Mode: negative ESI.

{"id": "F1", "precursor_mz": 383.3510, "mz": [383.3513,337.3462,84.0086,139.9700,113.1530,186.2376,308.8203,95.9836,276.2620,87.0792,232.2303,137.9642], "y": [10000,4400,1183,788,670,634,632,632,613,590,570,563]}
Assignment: Composition C24H47O3-; not identified further. This scan alone may not settle the call. The spectrum may be mixed. Retention time: 4.7 min. Energy setting: 35.

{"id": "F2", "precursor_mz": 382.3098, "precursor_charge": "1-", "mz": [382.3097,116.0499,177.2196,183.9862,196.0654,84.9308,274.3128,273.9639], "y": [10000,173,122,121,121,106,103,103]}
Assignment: Tentative composition C26H40NO-. This scan alone may not settle the call. Retention time: 4.7 min. Energy setting: 35.

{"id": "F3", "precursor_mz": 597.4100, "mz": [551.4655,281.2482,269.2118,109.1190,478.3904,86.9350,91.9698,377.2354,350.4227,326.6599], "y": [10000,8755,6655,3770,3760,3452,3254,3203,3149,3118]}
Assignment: Tentative composition C35H58NaO6-. This ion alone may not settle the call. Some main peaks are unassigned, so the spectrum may be mixed. Retention time: 4.8 min. Energy setting: 35.

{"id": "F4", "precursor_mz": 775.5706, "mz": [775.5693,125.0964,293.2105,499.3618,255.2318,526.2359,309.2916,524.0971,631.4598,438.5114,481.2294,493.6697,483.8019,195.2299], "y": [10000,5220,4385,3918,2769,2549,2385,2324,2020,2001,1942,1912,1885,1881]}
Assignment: Composition C46H79O9-; not identified further. This scan alone may not settle the call. Retention time: 4.8 min. Energy setting: 35.

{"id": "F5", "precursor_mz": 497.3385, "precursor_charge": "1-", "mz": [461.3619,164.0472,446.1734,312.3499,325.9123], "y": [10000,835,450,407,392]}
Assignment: Ion C29H50ClO4-, likely [M+Cl]- of C29H50O4; structure open. This ion alone may not settle the call. Estimated probability 0.90. Retention time: 4.9 min. Energy setting: 35.
Peaks: 461.3619: C29H49O4- (loss of HCl)

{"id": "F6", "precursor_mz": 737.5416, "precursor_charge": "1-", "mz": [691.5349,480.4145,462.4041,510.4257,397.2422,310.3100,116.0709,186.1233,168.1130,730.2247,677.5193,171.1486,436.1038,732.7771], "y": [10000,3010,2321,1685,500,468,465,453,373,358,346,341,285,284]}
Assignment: Tentative composition C40H73N4O8-. Estimated probability 0.81. Retention time: 4.9 min. Energy setting: 35.
Peaks: 116.0709: C5H10NO2-; 186.1233: C8H16N3O2-; 310.3100: C20H40NO-; 397.2422: C19H33N4O5-; 462.4041: C28H52N3O2-; 691.5349: C39H71N4O6- (loss of CH2O2)

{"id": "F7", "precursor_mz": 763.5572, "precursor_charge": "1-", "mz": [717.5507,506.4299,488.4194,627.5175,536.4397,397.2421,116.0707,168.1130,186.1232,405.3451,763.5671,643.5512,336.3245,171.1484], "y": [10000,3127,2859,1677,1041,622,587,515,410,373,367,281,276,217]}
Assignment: Composition C40H80N2O9P-; not identified further. This scan alone may not settle the call. Estimated probability 0.93. Retention time: 5.0 min. Energy setting: 35.
Peaks: 116.0707: C5H10NO2-; 488.4194: C28H59NO3P-; 506.4299: C28H61NO4P-; 536.4397: C29H63NO5P-; 717.5507: C39H78N2O7P- (loss of CH2O2)

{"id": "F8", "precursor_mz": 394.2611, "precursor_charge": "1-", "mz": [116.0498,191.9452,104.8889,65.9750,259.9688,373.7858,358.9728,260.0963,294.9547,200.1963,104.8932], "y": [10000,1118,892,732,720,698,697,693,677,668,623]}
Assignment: Candidate ion formulas, none certain: C19H40NO5S- (27% of fragment height); C22H36NO5- (27% of fragment height). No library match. Retention time: 5.0 min. Energy setting: 35.

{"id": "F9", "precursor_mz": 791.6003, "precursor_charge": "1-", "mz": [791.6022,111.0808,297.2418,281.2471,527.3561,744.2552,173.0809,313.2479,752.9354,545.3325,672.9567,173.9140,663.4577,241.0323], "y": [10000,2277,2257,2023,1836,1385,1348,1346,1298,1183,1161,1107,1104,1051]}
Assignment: Tentative composition C47H83O9-. This scan alone may not settle the call. Estimated probability 0.76. Retention time: 5.0 min. Energy setting: 35.
Peaks: 111.0808: C7H11O-; 173.0809: C8H13O4-; 241.0323: C10H9O7-; 281.2471: C18H33O2-; 297.2418: C18H33O3-; 527.3561: C29H51O8-; 791.6022: precursor

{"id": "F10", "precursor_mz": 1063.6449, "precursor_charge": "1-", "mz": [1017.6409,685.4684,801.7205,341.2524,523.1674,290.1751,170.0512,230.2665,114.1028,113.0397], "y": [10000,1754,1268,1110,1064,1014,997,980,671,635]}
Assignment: Precursor loses CH2O2 to 1017.6409. No formula scored well. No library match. Retention time: 5.0 min. Energy setting: 35.

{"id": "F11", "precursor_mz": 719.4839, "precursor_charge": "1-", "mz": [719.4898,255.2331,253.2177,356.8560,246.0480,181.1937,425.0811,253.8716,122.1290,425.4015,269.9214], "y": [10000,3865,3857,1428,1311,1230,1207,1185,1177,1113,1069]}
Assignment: Tentative composition C38H72O10P-. Retention time: 5.0 min. Energy setting: 35.
Peaks: 253.2177: C16H29O2-; 255.2331: C16H31O2-; 425.4015: C27H53O3-; 719.4898: precursor

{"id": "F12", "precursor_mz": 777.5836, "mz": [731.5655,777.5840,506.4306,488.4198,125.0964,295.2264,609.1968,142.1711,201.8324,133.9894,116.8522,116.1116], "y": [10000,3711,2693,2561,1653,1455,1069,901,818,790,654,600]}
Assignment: Composition C46H81O9-; not identified further. This scan alone may not settle the call. Retention time: 5.1 min. Energy setting: 35.

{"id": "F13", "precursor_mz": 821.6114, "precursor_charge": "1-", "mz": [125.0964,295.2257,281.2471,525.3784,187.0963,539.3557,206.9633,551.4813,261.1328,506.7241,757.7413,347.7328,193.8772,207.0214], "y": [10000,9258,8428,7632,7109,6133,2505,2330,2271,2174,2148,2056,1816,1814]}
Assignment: Tentative composition C48H85O10-. Retention time: 5.1 min. Energy setting: 35.
Peaks: 125.0964: C8H13O-; 187.0963: C9H15O4-; 261.1328: C12H21O6-; 281.2471: C18H33O2-; 295.2257: C18H31O3-; 525.3784: C30H53O7-; 539.3557: C30H51O8-; 551.4813: C38H63O2-

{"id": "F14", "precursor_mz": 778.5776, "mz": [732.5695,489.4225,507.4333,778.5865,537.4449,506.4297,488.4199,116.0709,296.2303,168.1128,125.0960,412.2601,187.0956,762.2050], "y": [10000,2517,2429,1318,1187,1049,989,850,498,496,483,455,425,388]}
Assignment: Precursor loses CH2O2 to 732.5695. No formula scored well. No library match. Retention time: 5.1 min. Energy setting: 35.

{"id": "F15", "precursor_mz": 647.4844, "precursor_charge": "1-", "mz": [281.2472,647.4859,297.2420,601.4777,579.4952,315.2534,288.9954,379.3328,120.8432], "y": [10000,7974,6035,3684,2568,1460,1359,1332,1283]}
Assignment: Precursor loses CH2O2 to 601.4777. Candidate ion formulas, none certain: C34H67N2O9- (92% of fragment height). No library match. Retention time: 5.1 min. Energy setting: 35.

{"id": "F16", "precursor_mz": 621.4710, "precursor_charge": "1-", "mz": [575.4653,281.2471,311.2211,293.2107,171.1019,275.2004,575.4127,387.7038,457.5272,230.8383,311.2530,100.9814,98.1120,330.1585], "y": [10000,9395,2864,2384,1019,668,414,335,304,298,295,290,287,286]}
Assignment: Tentative composition C37H65O7-. Estimated probability 0.85. Retention time: 5.1 min. Energy setting: 35.
Peaks: 171.1019: C9H15O3-; 275.2004: C18H27O2-; 281.2471: C18H33O2-; 293.2107: C18H29O3-; 311.2211: C18H31O4-; 575.4653: C36H63O5- (loss of CH2O2)

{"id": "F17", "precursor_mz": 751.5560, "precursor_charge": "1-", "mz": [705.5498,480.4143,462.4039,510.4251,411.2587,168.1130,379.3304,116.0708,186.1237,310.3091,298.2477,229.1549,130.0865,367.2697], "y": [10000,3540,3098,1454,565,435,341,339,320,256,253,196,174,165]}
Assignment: Tentative composition C41H75N4O8-. Estimated probability 0.55. Retention time: 5.2 min. Energy setting: 35.
Peaks: 168.1130: C8H14N3O-; 411.2587: C20H35N4O5-; 462.4039: C28H52N3O2-; 480.4143: C28H54N3O3-; 705.5498: C40H73N4O6- (loss of CH2O2)

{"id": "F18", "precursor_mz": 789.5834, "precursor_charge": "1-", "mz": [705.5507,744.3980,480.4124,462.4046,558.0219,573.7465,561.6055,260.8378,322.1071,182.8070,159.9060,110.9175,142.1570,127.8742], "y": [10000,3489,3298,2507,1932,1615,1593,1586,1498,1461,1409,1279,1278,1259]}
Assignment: Tentative composition C47H81O9-. This scan alone may not settle the call. Some main peaks are unassigned, so the spectrum may be mixed. Retention time: 5.2 min. Energy setting: 35.

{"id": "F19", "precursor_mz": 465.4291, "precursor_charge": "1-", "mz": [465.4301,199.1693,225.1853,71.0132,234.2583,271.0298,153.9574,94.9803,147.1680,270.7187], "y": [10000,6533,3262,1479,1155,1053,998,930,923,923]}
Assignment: Ion C30H57O3-, likely [M-H]- of C30H58O3; structure open. This scan alone may not settle the call. Estimated probability 0.92. Retention time: 5.2 min. Energy setting: 35.
Peaks: 71.0132: C3H3O2-; 199.1693: C12H23O2-; 225.1853: C14H25O2-; 465.4301: precursor
Chance of each structure for C30H58O3 [M-H]-: 16-hydroxyhexadecyl (Z)-tetradec-9-enoate, CCCCC=CCCCCCCCC(=O)OCCCCCCCCCCCCCCCCO, p=0.14; [(Z,12R)-12-hydroxyoctadec-9-enyl] dodecanoate, CCCCCCCCCCCC(=O)OCCCCCCCCC=CCC(O)CCCCCC, p=0.09; tetradecanoyl hexadecanoate, CCCCCCCCCCCCCCCC(=O)OC(=O)CCCCCCCCCCCCC, p=0.04; CCCCCCCCCCCCCCCC(O)C(C=O)C(=O)CCCCCCCCCCC (in silico), p=0.03; other, p=0.70

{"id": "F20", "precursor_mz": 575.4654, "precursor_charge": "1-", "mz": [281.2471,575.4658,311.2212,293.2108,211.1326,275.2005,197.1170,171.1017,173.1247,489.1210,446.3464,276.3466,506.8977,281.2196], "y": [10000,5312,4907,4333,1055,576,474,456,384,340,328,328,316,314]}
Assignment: Tentative composition C36H63O5-. Likely class: Fatty Acyls. Estimated probability 0.84. Retention time: 5.2 min. Energy setting: 35.
Peaks: 171.1017: C9H15O3-; 197.1170: C11H17O3-; 211.1326: C12H19O3-; 275.2005: C18H27O2-; 281.2471: C18H33O2-; 293.2108: C18H29O3-; 311.2212: C18H31O4-; 575.4658: precursor

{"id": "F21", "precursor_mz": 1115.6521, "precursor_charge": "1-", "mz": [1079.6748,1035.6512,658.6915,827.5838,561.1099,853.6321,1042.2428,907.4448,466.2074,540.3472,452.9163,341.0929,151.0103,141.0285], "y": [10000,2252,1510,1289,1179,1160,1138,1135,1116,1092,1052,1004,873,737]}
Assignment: Precursor loses HCl to 1079.6748. No formula scored well. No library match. Retention time: 5.2 min. Energy setting: 35.

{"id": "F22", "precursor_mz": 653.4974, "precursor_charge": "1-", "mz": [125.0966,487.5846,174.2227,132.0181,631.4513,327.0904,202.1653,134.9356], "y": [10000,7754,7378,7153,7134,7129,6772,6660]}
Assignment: Tentative composition C38H69O8-. This scan alone may not settle the call. Some main peaks are unassigned, so the spectrum may be mixed. Retention time: 5.2 min. Energy setting: 35.

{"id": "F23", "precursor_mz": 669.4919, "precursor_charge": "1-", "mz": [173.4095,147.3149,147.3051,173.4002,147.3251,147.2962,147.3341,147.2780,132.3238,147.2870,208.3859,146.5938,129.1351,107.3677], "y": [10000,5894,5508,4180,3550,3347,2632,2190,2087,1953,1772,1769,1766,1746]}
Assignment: Tentative composition C38H69O9-. This ion alone may not settle the call. Some main peaks are unassigned, so the spectrum may be mixed. Retention time: 5.3 min. Energy setting: 35.

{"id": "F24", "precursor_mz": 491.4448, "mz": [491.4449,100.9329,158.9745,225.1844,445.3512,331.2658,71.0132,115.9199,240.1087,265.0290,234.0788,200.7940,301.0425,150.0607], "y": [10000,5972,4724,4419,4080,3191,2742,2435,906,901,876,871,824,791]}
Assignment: Tentative composition C32H59O3-. Some main peaks are unassigned, so the spectrum may be mixed. The spectrum may be mixed. Retention time: 5.3 min. Energy setting: 35.

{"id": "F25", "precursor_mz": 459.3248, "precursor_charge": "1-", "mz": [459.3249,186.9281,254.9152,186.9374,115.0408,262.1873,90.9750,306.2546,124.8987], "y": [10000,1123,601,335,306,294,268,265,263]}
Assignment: Tentative composition C32H43O2-. This ion alone may not settle the call. Retention time: 5.3 min. Energy setting: 35.

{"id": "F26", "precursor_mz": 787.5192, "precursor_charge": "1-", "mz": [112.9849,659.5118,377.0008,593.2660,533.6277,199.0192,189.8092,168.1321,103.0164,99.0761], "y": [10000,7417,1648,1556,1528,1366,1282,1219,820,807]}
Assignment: Tentative composition C39H77N2NaO10P-. This ion alone may not settle the call. Estimated probability 0.60. Retention time: 5.3 min. Energy setting: 35.
Peaks: 103.0164: C5H4NaO-; 112.9849: C2H2NaO4-

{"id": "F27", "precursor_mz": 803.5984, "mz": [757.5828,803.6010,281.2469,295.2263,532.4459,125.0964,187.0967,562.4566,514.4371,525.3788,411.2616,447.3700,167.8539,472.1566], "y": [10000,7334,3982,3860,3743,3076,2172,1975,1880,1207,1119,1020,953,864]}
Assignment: Composition C48H83O9-; not identified further. This scan alone may not settle the call. Estimated probability 0.96. Retention time: 5.4 min. Energy setting: 35.
Peaks: 125.0964: C8H13O-; 187.0967: C9H15O4-; 281.2469: C18H33O2-; 295.2263: C18H31O3-; 411.2616: C19H39O9-; 447.3700: C25H51O6-; 525.3788: C30H53O7-; 803.6010: precursor

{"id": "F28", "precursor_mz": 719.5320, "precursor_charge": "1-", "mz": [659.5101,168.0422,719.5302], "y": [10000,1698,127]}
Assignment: Tentative composition C38H76N2O8P-. Estimated probability 0.74. Retention time: 5.4 min. Energy setting: 35.
Peaks: 168.0422: C4H11NO4P-; 659.5101: C36H72N2O6P- (loss of C2H4O2); 719.5302: precursor

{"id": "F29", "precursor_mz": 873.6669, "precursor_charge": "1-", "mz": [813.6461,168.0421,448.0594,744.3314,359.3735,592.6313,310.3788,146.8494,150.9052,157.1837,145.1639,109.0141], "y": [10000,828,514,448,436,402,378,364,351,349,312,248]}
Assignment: Probably SM 42:2;O3, C47H93N2O7P, as [M+HCOO]-. This scan alone may not settle the call. Estimated probability 0.77. Retention time: 5.4 min. Energy setting: 35.
Peaks: 168.0421: C4H11NO4P-; 813.6461: C46H90N2O7P- (loss of C2H4O2)

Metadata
MS platform: Obitrap ID-X Tribrid
Method: HILIC, negative ESI, metabolomics
Run type: pooled QC
Sample: material: Bone
Dataset: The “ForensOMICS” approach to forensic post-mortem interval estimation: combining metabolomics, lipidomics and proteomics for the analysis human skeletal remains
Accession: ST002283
